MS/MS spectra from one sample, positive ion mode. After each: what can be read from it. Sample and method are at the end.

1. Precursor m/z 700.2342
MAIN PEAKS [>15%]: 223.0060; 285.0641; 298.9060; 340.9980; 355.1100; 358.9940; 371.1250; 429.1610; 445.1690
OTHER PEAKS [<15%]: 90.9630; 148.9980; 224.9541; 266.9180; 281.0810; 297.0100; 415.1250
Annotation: Reads as siloxane background ion. A better scan would help confirm this. Confidence 0.93. Retention 11.6 min.

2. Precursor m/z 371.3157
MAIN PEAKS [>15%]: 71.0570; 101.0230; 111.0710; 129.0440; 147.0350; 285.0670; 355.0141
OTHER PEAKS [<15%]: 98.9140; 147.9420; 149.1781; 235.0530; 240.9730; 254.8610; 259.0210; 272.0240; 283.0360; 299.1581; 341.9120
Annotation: Small ions: 129.0440 C8H5N2+, 101.0230 C4H5O3+. Retention 11.6 min.

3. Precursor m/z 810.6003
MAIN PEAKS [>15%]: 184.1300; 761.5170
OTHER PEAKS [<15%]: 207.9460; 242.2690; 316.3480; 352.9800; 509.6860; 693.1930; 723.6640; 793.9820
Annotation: Tentative composition C46H85NO8P+. Much of the strong signal is not assigned to this ion. Retention 11.4 min.

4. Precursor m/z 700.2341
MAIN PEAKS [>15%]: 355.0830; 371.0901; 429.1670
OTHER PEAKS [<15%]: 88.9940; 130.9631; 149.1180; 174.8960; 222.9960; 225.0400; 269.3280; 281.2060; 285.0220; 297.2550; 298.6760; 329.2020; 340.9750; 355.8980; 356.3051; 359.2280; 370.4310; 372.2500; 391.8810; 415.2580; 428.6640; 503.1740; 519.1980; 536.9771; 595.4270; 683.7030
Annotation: Reads as siloxane background ion. A better scan would help confirm this. Confidence 0.93. Retention 11.5 min.

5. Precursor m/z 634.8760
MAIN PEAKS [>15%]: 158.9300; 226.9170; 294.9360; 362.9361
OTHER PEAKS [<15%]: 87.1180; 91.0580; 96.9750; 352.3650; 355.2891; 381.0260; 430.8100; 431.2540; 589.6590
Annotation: Reads as inorganic or metal-containing ion. Confidence 0.65. Retention 11.5 min.

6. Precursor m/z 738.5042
MAIN PEAKS [>15%]: 120.9658; 147.1063; 147.1127; 164.0080 [C2H8NNaO4P+]; 575.5024 [C37H67O4+]; 597.4849
OTHER PEAKS [<15%]: 99.0449; 99.9475; 133.8513; 143.1133; 147.1194; 155.9345; 157.0338; 163.0925; 171.0843; 179.9929; 275.0323; 333.6725; 356.4318; 439.2223 [C21H37NaO6P+]; 479.4315; 513.5447; 665.7843
Annotation: C39H74NNaO8P+; most likely C39H74NO8P as [M+Na]+. No structure assigned. Class: Glycerophospholipids. Confidence 0.85. Retention 11.3 min.

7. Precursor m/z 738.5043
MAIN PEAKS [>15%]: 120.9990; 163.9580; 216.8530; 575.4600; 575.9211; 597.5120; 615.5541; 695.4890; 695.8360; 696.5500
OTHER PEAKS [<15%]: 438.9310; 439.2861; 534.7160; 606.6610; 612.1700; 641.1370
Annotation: Ion formula C39H74NNaO8P+; adduct and structure open. A better scan would help confirm this. Retention 11.4 min.

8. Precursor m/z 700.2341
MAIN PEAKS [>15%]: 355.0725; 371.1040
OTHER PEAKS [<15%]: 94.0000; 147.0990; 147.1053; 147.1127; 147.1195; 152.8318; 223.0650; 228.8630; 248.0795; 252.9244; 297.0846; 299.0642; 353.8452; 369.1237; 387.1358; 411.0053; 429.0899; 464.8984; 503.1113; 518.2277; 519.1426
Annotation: Reads as siloxane background ion. Confidence 0.95. Retention 11.4 min.

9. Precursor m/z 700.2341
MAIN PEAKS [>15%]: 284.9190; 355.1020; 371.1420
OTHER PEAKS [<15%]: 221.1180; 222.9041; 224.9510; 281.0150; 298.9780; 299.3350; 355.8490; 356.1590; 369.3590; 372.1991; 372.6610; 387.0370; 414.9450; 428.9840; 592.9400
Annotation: Reads as siloxane background ion. A better scan would help confirm this. Confidence 0.93. Retention 11.4 min.

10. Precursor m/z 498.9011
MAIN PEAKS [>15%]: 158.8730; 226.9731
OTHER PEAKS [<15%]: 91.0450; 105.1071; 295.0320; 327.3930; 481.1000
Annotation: Reads as inorganic or metal-containing ion. A better scan would help confirm this. Confidence 0.72. Retention 11.4 min.

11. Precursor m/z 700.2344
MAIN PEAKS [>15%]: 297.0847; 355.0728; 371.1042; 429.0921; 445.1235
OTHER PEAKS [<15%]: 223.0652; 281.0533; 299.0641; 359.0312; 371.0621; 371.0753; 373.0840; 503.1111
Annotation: Reads as siloxane background ion. Confidence 0.95. Retention 11.5 min.

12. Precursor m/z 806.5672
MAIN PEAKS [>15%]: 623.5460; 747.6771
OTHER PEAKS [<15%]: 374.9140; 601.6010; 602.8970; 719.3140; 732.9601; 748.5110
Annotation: Tentative composition C44H82NNaO8P+. Class: Glycerophospholipids. A better scan would help confirm this. Confidence 0.73. Retention 11.3 min.

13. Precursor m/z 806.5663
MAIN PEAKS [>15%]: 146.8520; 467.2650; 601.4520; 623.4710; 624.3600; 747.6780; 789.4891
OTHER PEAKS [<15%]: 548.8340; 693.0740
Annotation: Tentative composition C44H82NNaO8P+. A better scan would help confirm this. Retention 11.4 min.

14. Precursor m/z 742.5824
MAIN PEAKS [>15%]: 562.5191 [C36H68NO3+]; 601.5179 [C39H69O4+]; 724.5707 [C42H78NO8+]
OTHER PEAKS [<15%]: 91.0051; 117.0852; 160.1212; 326.0847; 544.5063 [C36H66NO2+]; 597.7373
Annotation: Tentative composition C42H80NO9+. A better scan would help confirm this. Confidence 0.74. Retention 11.4 min.

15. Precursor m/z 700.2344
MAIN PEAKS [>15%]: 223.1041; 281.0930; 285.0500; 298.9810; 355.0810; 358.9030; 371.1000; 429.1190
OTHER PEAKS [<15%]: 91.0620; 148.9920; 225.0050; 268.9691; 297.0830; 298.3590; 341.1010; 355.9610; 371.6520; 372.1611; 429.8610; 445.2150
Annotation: Reads as siloxane background ion. A better scan would help confirm this. Confidence 0.93. Retention 11.5 min.

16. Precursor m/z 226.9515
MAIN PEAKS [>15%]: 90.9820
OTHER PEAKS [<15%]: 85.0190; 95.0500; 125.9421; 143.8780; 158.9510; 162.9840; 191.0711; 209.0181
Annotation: Reads as inorganic or metal-containing ion. Confidence 0.65. Retention 11.3 min.

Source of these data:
Organism: Komagataella phaffii
Instrument: Orbitrap ID-X
Material: yeast cells
Method: reverse phase, positive mode, MSn (MS3) on Orbitrap ID-X
Title: Komagataella phaffii lipids RP IDX
